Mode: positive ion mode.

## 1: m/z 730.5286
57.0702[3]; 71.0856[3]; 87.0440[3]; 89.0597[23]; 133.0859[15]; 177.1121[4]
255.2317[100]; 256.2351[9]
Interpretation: [M+NH4]+ of C36H72O13; probably CCCCCCCCCCCCCC(=O)OCCOCCOCCOCCOCCOCCOCCOCCOCCOCCOCCO or a near isomer. (p = 0.74). tR 7.6 min.
Fragment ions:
  255.2317 C16H31O2+
  177.1121 C8H17O4+
  133.0859 C6H13O3+
  89.0597 C4H9O2+
Structure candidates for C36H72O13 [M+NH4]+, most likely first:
  74% CCCCCCCCCCCCCC(=O)OCCOCCOCCOCCOCCOCCOCCOCCOCCOCCOCCO
  26% something else

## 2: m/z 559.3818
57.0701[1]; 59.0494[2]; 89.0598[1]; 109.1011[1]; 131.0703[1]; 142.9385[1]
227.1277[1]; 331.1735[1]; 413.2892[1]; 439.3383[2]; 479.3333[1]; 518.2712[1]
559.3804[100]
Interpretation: [M+Na]+ of C28H56O9; a weak lead is CCCCCCCCCCCCCC(=O)OCCOCCOCCOCCOCCOCCOCCO or something close to it. Another ion of the same compound would help confirm this. (p = 0.53). tR 7.7 min.
Fragment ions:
  559.3804 C28H56NaO9+ precursor
  439.3383 C24H48NaO5+ loss of C4H8O4
  331.1735 C14H28NaO7+
  227.1277 C12H19O4+
  131.0703 C6H11O3+
  109.1011 C8H13+
  89.0598 C4H9O2+
  59.0494 C3H7O+
  57.0701 C4H9+

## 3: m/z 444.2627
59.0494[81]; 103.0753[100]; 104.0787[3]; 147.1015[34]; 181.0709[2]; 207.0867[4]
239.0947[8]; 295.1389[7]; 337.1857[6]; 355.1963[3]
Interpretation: Low-mass fragments fit 147.1015 C7H15O3+, 103.0753 C5H11O2+, 59.0494 C3H7O+. Tentative formulas, best first: C19H42NO8S+, score 0.11. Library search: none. tR 8.3 min.

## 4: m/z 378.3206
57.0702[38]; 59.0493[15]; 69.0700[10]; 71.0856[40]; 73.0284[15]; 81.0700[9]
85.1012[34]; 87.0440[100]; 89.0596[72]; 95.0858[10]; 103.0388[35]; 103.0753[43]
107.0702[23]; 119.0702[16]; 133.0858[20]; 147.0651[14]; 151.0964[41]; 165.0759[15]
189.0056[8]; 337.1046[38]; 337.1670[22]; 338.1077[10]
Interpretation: C20H44NO5+; most likely C20H40O5 as [M+NH4]+. No structure assigned. (p = 0.78). tR 8.1 min.
Fragment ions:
  165.0759 C6H13O5+
  151.0964 C6H15O4+
  147.0651 C6H11O4+
  119.0702 C5H11O3+
  107.0702 C4H11O3+
  103.0753 C5H11O2+
  103.0388 C4H7O3+
  95.0858 C7H11+
  87.0440 C4H7O2+
  85.1012 C6H13+
  81.0700 C6H9+
  73.0284 C3H5O2+
  71.0856 C5H11+
  69.0700 C5H9+
  59.0493 C3H7O+
  57.0702 C4H9+

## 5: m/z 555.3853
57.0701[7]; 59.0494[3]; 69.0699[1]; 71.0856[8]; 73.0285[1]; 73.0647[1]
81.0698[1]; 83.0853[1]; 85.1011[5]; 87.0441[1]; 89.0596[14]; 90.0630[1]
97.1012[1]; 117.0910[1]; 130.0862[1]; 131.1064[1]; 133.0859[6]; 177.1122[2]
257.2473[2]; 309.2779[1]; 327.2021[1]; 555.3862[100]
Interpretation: Low-mass fragments fit 133.0859 C6H13O3+, 131.1064 C7H15O2+, 130.0862 C6H12NO2+, 117.0910 C6H13O2+, 97.1012 C7H13+, 89.0596 C4H9O2+, 87.0441 C4H7O2+, 85.1011 C6H13+, 83.0853 C6H11+, 81.0698 C6H9+, 73.0647 C4H9O+, 73.0285 C3H5O2+, 71.0856 C5H11+, 69.0699 C5H9+, 59.0494 C3H7O+, 57.0701 C4H9+. Often a marker: 133.0859 (polyethylene glycol unit), 89.0596 (polyethylene glycol unit); isomers are possible. Formula: undetermined. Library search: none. tR 8.2 min.

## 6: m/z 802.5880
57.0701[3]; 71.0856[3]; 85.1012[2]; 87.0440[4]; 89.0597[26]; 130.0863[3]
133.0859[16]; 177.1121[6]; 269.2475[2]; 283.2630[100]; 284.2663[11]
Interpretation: [M+NH4]+ of C40H80O14; probably CCCCCCCCCCCCCCCC(=O)OCCOCCOCCOCCOCCOCCOCCOCCOCCOCCOCCOCCO or a near isomer. (p = 0.72). tR 8.3 min.
Fragment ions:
  283.2630 C18H35O2+
  177.1121 C8H17O4+
  133.0859 C6H13O3+
  89.0597 C4H9O2+
Structure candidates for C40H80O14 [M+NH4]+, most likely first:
  72% CCCCCCCCCCCCCCCC(=O)OCCOCCOCCOCCOCCOCCOCCOCCOCCOCCOCCOCCO
  28% something else

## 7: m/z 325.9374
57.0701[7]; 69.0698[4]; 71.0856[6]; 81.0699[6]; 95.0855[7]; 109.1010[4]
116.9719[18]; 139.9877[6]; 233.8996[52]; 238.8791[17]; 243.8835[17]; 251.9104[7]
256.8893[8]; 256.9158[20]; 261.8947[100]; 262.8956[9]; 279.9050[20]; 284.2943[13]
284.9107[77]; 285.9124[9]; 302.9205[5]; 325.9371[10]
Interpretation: Reads as inorganic or metal-containing ion. (p = 0.80). tR 8.1 min.

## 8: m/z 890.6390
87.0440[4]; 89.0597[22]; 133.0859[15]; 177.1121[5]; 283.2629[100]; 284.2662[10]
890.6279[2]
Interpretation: [M+NH4]+ of C44H88O16; probably CCCCCCCCCCCCCCCC(=O)OCCOCCOCCOCCOCCOCCOCCOCCOCCOCCOCCOCCOCCOCCO or a near isomer. (p = 0.73). tR 8.2 min.
Fragment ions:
  283.2629 C18H35O2+
  177.1121 C8H17O4+
  133.0859 C6H13O3+
  89.0597 C4H9O2+
Structure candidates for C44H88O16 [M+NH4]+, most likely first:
  73% CCCCCCCCCCCCCCCC(=O)OCCOCCOCCOCCOCCOCCOCCOCCOCCOCCOCCOCCOCCOCCO
  27% something else

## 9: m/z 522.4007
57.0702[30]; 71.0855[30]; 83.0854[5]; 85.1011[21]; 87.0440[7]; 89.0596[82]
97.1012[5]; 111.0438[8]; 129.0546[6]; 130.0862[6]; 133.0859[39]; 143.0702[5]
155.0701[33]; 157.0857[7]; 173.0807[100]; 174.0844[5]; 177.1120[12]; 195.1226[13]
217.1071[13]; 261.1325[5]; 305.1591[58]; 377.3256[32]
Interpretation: Low-mass fragments fit 173.0807 C8H13O4+, 157.0857 C8H13O3+, 155.0701 C8H11O3+, 133.0859 C6H13O3+, 130.0862 C6H12NO2+, 129.0546 C6H9O3+, 111.0438 C6H7O2+, 89.0596 C4H9O2+, 87.0440 C4H7O2+, 85.1011 C6H13+, 71.0855 C5H11+, 57.0702 C4H9+. Often a marker: 133.0859 (polyethylene glycol unit), 89.0596 (polyethylene glycol unit); isomers are possible. Tentative formulas, best first: C27H56NO8+, score 0.44. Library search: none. tR 8.0 min.

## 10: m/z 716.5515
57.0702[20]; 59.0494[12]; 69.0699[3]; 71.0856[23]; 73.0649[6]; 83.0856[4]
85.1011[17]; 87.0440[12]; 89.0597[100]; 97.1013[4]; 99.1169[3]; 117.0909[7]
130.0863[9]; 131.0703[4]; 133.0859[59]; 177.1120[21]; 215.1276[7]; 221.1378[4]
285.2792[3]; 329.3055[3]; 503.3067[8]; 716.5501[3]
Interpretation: [M+NH4]+ of C36H74O12; a weak lead is CCCCCCCCCCCCCCOCCOCCOCCOCCOCCOCCOCCOCCOCCOCCOCCO or something close to it. Class: Organooxygen compounds. (p = 0.55). tR 7.9 min.
Fragment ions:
  716.5501 C36H78NO12+ precursor
  503.3067 C22H47O12+
  215.1276 C11H19O4+
  177.1120 C8H17O4+
  133.0859 C6H13O3+
  117.0909 C6H13O2+
  97.1013 C7H13+
  89.0597 C4H9O2+
  87.0440 C4H7O2+
  85.1011 C6H13+
  73.0649 C4H9O+
  71.0856 C5H11+
  59.0494 C3H7O+
  57.0702 C4H9+
Structure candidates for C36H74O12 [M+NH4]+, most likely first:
  55% CCCCCCCCCCCCCCOCCOCCOCCOCCOCCOCCOCCOCCOCCOCCOCCO
  45% something else

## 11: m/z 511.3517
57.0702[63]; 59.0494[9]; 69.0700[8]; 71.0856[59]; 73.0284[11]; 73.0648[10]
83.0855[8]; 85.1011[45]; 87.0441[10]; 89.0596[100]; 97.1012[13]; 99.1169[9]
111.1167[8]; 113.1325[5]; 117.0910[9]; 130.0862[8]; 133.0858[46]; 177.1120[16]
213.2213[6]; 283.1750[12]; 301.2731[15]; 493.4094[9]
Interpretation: Low-mass fragments fit 133.0858 C6H13O3+, 130.0862 C6H12NO2+, 117.0910 C6H13O2+, 111.1167 C8H15+, 99.1169 C7H15+, 97.1012 C7H13+, 89.0596 C4H9O2+, 87.0441 C4H7O2+, 85.1011 C6H13+, 83.0855 C6H11+, 73.0648 C4H9O+, 73.0284 C3H5O2+, 71.0856 C5H11+, 69.0700 C5H9+, 59.0494 C3H7O+, 57.0702 C4H9+. Often a marker: 133.0858 (polyethylene glycol unit), 89.0596 (polyethylene glycol unit); isomers are possible. Formula: undetermined. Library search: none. tR 8.2 min.

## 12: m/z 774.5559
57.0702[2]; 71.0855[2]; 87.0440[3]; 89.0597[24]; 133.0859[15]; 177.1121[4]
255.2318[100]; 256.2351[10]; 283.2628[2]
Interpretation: [M+NH4]+ of C38H76O14; probably CCCCCCCCCCCCCC(=O)OCCOCCOCCOCCOCCOCCOCCOCCOCCOCCOCCOCCO or a near isomer. (p = 0.71). tR 7.6 min.
Fragment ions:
  255.2318 C16H31O2+
  177.1121 C8H17O4+
  133.0859 C6H13O3+
  89.0597 C4H9O2+
Structure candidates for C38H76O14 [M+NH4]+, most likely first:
  71% CCCCCCCCCCCCCC(=O)OCCOCCOCCOCCOCCOCCOCCOCCOCCOCCOCCOCCO
  29% something else

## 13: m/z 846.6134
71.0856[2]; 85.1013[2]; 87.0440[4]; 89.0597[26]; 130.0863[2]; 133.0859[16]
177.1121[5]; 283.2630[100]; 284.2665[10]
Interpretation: [M+NH4]+ of C42H84O15; probably CCCCCCCCCCCCCCCC(=O)OCCOCCOCCOCCOCCOCCOCCOCCOCCOCCOCCOCCOCCO or a near isomer. Class: Fatty Acyls. (p = 0.74). tR 8.2 min.
Fragment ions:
  283.2630 C18H35O2+
  177.1121 C8H17O4+
  133.0859 C6H13O3+
  89.0597 C4H9O2+
Structure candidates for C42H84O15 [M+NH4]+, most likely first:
  74% CCCCCCCCCCCCCCCC(=O)OCCOCCOCCOCCOCCOCCOCCOCCOCCOCCOCCOCCOCCO
  26% something else

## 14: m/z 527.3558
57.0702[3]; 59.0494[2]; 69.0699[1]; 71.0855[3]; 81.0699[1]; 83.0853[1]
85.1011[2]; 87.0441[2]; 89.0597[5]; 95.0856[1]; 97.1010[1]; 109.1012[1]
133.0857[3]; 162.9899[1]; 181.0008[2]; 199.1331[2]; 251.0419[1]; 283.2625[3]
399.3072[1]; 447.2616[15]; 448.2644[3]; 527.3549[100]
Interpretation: Low-mass fragments fit 133.0857 C6H13O3+, 109.1012 C8H13+, 97.1010 C7H13+, 95.0856 C7H11+, 89.0597 C4H9O2+, 87.0441 C4H7O2+, 85.1011 C6H13+, 83.0853 C6H11+, 81.0699 C6H9+, 71.0855 C5H11+, 69.0699 C5H9+, 59.0494 C3H7O+, 57.0702 C4H9+. Often a marker: 133.0857 (polyethylene glycol unit), 89.0597 (polyethylene glycol unit); isomers are possible. Formula: undetermined. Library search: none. tR 7.9 min.

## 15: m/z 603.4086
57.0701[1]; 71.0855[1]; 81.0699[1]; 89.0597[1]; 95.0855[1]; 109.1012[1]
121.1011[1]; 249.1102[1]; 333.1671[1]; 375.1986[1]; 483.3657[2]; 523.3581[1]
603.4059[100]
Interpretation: Ion formula probably C30H60NaO10+. Another ion of the same compound would help confirm this. (p = 0.68). tR 7.7 min.
Fragment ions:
  603.4059 C30H60NaO10+ precursor
  483.3657 C26H52NaO6+ loss of C4H8O4
  375.1986 C16H32NaO8+
  121.1011 C9H13+
  109.1012 C8H13+
  95.0855 C7H11+
  89.0597 C4H9O2+
  81.0699 C6H9+
  71.0855 C5H11+
  57.0701 C4H9+

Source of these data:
Source given for the study: built environment
Instrument: Q Exactive
Study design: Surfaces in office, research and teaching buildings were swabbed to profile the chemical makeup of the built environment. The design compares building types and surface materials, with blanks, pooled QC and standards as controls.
Surface location: couch_Rarmrest
Method: C18 positive ESI Q Exactive Plus
Extract: 50% ethanol
Setting: office building
Material: cloth surface swab
Title: Environmental metabolome of science and office buildings
Keywords: built environment
